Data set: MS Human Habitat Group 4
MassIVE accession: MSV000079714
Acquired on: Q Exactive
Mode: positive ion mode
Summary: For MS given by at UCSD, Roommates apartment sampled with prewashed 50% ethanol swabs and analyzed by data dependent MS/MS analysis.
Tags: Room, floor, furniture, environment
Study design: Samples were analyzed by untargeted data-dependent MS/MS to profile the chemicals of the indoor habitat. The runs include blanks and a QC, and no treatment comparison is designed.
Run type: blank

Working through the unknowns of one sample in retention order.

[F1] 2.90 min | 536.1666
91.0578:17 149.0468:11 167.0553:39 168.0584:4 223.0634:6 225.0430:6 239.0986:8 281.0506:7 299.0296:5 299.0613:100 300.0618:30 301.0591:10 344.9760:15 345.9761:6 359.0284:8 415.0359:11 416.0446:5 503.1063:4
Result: Reads as siloxane background ion. Estimated probability 0.95.

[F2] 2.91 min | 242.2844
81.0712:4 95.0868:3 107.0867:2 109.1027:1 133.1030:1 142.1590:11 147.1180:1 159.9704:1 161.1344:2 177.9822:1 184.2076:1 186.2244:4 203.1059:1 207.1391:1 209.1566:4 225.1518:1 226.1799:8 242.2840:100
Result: Tentative composition C16H36N+. This spectrum alone may not be enough to confirm it.

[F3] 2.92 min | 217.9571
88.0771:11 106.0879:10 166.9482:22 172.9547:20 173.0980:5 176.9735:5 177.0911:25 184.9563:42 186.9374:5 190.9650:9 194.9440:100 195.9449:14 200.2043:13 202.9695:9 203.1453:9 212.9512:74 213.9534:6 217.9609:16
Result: Reads as inorganic or metal-containing ion. Estimated probability 0.80.

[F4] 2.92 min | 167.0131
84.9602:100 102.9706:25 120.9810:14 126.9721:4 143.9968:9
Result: Reads as inorganic or metal-containing ion. Estimated probability 0.80.

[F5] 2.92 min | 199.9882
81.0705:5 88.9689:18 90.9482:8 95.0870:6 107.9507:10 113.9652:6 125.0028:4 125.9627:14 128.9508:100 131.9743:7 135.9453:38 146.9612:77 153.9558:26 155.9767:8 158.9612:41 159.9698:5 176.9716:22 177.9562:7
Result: Reads as inorganic or metal-containing ion. Estimated probability 0.80.

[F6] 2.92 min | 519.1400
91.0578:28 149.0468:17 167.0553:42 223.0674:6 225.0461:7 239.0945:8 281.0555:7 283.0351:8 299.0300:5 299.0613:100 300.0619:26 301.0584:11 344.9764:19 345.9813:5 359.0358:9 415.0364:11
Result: Reads as siloxane background ion. Estimated probability 0.95.

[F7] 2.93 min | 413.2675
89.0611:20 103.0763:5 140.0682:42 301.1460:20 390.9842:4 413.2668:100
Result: Composition C24H38NaO4+; not identified further. A better scan would help confirm this.

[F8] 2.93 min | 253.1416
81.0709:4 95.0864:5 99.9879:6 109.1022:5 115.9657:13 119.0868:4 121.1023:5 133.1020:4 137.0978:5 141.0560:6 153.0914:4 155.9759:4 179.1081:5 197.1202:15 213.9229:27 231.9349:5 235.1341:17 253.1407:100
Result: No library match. No formula scored well. Fragments with one fitting formula: 109.1022 C8H13+, 95.0864 C7H11+.
